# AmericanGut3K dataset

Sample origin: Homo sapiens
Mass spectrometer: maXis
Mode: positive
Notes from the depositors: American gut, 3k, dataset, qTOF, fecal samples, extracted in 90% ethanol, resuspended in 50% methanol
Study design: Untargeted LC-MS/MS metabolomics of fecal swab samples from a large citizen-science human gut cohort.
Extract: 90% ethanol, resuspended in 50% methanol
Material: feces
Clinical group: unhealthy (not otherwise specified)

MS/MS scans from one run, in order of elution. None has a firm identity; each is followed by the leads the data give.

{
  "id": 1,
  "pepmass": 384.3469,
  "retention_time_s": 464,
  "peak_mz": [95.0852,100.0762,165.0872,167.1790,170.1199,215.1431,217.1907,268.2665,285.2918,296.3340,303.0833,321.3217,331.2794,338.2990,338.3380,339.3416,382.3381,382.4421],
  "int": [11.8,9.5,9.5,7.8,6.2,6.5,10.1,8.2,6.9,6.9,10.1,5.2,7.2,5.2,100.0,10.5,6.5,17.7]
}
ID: Composition C23H46NO3+; not identified further.

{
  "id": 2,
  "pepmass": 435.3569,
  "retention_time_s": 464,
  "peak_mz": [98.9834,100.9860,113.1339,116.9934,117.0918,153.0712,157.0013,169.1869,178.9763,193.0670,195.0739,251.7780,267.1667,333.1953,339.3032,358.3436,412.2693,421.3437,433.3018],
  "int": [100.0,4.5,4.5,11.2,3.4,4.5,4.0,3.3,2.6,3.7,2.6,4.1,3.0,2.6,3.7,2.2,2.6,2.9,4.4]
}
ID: Likely Tris(2-ethylhexyl)phosphate, CCCCC(CC)COP(=O)(OCC(CC)CCCC)OCC(CC)CCCC or a close isomer (C24H51O4P, [M+H]+). This scan alone may not settle the call. Estimated probability 0.70.
Annotated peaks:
- m/z 98.9834 H4O4P+
Candidates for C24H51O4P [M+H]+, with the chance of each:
- Tris(2-ethylhexyl)phosphate, CCCCC(CC)COP(=O)(OCC(CC)CCCC)OCC(CC)CCCC: 0.17
- not listed: 0.83

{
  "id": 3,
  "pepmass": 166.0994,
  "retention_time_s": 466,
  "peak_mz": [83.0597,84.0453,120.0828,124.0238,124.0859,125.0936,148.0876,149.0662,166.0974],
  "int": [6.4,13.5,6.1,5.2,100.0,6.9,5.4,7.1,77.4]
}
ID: Not annotated.

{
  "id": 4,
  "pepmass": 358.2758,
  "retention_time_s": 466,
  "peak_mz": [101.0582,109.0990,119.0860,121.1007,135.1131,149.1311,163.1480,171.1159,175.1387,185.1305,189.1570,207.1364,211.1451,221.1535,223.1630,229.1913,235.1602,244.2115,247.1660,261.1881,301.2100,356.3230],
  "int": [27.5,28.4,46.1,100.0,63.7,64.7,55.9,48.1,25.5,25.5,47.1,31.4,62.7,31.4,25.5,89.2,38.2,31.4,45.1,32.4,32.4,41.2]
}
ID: Low-mass fragments fit 163.1480 C12H19+, 121.1007 C9H13+, 119.0860 C9H11+.

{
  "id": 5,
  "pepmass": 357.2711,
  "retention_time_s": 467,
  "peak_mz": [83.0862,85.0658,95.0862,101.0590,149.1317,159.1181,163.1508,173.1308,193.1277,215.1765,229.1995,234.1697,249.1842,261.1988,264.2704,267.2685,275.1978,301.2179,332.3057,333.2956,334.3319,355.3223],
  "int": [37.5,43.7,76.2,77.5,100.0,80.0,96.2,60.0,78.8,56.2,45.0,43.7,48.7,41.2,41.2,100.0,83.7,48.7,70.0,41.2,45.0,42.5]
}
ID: Low-mass fragments fit 149.1317 C11H17+, 95.0862 C7H11+, 83.0862 C6H11+.

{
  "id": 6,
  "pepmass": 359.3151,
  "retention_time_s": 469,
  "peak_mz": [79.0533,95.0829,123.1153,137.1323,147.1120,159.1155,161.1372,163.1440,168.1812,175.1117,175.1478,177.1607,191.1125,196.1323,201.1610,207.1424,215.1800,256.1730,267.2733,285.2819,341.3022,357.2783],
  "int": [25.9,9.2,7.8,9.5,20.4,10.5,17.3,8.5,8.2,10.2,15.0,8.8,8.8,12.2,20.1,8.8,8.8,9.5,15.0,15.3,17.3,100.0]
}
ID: Tentative composition C21H43O4+. Some main peaks are unassigned, so the spectrum may be mixed.

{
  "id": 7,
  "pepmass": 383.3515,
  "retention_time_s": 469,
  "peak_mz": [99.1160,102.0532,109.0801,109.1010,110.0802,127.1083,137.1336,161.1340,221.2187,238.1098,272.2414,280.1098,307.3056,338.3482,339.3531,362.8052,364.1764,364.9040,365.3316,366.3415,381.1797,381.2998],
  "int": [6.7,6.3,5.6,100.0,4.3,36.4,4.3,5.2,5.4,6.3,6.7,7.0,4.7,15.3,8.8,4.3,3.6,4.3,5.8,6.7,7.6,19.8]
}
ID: Composition C24H47O3+; not identified further. This scan alone may not settle the call. Estimated probability 0.95.
Annotated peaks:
- m/z 99.1160 C7H15+
- m/z 109.1010 C8H13+

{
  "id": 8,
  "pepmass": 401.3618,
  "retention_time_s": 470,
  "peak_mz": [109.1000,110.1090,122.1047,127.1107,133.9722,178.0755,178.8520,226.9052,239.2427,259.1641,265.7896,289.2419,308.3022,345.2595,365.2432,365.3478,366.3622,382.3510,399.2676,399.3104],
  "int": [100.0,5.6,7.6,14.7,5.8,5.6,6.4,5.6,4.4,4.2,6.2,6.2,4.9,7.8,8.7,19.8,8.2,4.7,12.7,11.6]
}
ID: Tentative composition C24H49O4+. This ion alone may not settle the call. Estimated probability 0.86.
Annotated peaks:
- m/z 109.1000 C8H13+
- m/z 127.1107 C8H15O+

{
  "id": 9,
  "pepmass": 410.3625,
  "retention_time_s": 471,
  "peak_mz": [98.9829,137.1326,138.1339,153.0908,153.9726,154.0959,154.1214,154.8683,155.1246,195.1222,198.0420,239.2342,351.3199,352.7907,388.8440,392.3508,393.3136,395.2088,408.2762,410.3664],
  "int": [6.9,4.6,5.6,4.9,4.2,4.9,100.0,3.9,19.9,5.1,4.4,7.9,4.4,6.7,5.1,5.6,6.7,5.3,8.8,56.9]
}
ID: Formula candidates: C25H48NO3+, score 0.58. Top candidate: [M+H]+ of C25H47NO3. Assuming C25H48NO3+: peaks explained: 392.3508 C25H46NO2+, 154.1214 C9H16NO+, 153.0908 C9H13O2+, 137.1326 C10H17+.

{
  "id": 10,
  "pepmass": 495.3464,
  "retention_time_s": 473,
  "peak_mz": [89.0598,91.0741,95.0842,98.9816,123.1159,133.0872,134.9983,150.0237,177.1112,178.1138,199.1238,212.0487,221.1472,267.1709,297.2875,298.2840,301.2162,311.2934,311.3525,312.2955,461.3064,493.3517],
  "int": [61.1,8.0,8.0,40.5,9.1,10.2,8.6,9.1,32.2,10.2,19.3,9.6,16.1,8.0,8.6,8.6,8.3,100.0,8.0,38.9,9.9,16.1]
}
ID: Tentative composition C32H47O4+. Estimated probability 0.57.
Annotated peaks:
- m/z 123.1159 C9H15+
- m/z 301.2162 C20H29O2+ (C12H18O2 lost)
- m/z 311.2934 C20H39O2+ (C12H8O2 lost)
- m/z 461.3064 C31H41O3+ (CH6O lost)
Candidates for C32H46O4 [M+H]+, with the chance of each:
- COC(=O)C(=CCC1=C(C)C(=O)c2ccccc2C1=O)CCCC(C)CCCC(C)CCCC(C)C: 0.14
- not listed: 0.86

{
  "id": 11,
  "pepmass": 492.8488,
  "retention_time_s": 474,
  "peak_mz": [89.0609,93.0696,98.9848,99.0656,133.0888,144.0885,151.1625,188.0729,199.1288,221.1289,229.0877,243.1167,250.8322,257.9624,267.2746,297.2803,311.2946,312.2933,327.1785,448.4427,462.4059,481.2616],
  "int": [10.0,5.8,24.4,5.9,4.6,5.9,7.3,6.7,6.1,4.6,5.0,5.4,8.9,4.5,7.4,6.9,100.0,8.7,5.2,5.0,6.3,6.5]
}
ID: Low-mass fragments fit 99.0656 C3H7N4+, 93.0696 C7H9+.

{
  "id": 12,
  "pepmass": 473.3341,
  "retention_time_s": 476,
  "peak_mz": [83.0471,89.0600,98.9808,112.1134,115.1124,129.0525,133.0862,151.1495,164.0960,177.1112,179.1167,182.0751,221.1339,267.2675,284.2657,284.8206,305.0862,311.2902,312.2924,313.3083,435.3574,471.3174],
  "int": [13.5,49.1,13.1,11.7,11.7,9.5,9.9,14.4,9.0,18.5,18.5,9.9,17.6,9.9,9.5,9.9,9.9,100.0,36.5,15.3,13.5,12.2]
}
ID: Tentative composition C28H45N2O4+. This scan alone may not settle the call.

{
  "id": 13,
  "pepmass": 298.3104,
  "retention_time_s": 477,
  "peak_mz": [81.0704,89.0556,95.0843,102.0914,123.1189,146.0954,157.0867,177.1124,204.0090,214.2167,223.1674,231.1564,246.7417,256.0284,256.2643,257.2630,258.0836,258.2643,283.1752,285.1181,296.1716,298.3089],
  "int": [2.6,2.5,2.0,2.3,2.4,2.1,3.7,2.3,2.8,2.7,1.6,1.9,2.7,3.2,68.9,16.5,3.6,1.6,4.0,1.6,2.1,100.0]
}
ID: C19H40NO+; most likely C19H39NO as [M+H]+. No structure assigned. This scan alone may not settle the call. Estimated probability 0.91.
Annotated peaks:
- m/z 256.2643 C16H34NO+ (C3H6 lost)
- m/z 298.3089 C19H40NO+ precursor
Candidates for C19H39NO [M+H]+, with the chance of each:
- Hexadecanoic acid propylamide, CCCCCCCCCCCCCCCC(=O)NCCC: 0.20
- N,N-dimethylheptadecanamide, CCCCCCCCCCCCCCCCC(=O)N(C)C: 0.10
- not listed: 0.70

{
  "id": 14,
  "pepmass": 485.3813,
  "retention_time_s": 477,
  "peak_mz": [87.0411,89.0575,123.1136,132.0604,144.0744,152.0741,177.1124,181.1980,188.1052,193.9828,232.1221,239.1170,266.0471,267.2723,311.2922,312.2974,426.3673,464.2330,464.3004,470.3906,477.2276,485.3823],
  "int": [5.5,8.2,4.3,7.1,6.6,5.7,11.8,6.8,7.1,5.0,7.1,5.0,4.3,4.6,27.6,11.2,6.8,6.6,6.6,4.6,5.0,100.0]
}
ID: Tentative composition C28H53O6+. This scan alone may not settle the call.

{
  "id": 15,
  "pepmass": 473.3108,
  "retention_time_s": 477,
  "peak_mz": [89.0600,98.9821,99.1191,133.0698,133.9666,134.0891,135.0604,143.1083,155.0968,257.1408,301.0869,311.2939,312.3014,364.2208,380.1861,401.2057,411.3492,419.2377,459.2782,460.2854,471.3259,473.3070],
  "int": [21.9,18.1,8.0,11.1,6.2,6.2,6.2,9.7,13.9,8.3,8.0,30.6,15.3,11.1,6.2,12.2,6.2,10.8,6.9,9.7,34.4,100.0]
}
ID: Tentative composition C25H45O8+. This scan alone may not settle the call.

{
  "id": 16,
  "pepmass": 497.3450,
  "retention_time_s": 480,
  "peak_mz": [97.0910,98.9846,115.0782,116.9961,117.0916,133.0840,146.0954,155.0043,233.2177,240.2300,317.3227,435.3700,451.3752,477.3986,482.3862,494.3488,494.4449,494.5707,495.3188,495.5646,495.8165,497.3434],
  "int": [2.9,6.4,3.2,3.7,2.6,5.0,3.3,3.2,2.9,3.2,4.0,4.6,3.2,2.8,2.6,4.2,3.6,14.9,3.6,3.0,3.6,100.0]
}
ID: Tentative composition C28H49O7+. This scan alone may not settle the call.

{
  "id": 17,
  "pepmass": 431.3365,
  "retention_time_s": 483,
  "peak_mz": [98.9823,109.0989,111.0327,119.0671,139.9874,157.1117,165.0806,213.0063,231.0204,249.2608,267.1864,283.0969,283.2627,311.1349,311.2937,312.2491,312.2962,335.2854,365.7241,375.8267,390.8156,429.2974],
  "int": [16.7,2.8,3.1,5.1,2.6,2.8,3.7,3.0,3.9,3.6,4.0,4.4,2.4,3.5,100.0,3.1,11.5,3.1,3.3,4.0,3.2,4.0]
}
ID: Composition C24H47O6+; not identified further. This scan alone may not settle the call. Estimated probability 0.94.
Annotated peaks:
- m/z 311.2937 C20H39O2+ (C4H8O4 lost)

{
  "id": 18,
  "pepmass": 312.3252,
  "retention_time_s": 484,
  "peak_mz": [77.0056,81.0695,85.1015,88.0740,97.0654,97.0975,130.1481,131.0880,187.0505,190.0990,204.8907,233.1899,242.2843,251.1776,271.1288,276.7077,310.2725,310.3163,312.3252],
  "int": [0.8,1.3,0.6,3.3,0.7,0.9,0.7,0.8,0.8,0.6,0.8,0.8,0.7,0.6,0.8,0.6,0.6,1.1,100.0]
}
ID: Tentative composition C20H42NO+.

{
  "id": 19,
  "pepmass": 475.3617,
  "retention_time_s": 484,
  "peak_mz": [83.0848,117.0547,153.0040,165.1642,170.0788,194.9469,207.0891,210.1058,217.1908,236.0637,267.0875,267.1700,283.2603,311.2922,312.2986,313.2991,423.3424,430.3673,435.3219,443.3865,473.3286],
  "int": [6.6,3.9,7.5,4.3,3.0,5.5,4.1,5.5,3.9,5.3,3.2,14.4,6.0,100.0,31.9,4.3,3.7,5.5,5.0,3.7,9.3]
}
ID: Tentative composition C26H51O7+. This scan alone may not settle the call. Estimated probability 0.89.
Annotated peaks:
- m/z 83.0848 C6H11+
- m/z 165.1642 C12H21+
- m/z 311.2922 C20H39O2+ (C6H12O5 lost)

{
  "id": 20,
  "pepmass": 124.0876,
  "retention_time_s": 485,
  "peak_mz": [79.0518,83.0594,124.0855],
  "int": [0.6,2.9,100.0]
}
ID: Tentative composition C6H10N3+. This scan alone may not settle the call. Estimated probability 0.85.
Annotated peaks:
- m/z 83.0594 C4H7N2+ (C2H3N lost)
- m/z 124.0855 C6H10N3+ precursor

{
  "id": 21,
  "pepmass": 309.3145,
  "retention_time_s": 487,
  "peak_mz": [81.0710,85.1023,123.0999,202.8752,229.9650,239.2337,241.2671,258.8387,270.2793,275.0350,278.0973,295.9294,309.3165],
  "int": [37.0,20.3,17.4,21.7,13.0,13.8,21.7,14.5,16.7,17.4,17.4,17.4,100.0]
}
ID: Tentative composition C21H41O+. This scan alone may not settle the call.

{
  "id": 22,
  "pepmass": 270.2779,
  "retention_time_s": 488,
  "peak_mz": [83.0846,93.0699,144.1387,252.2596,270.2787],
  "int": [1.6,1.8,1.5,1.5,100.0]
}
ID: Tentative composition C17H36NO+. Estimated probability 0.81.
Annotated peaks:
- m/z 83.0846 C6H11+ (C11H25NO lost)
- m/z 93.0699 C7H9+ (C10H27NO lost)
- m/z 144.1387 C8H18NO+ (C9H18 lost)
- m/z 270.2787 C17H36NO+ precursor
Candidates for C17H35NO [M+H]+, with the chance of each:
- Capsi-amide, CC(=O)NCCCCCCCCCCCCC(C)C: 0.14
- not listed: 0.86
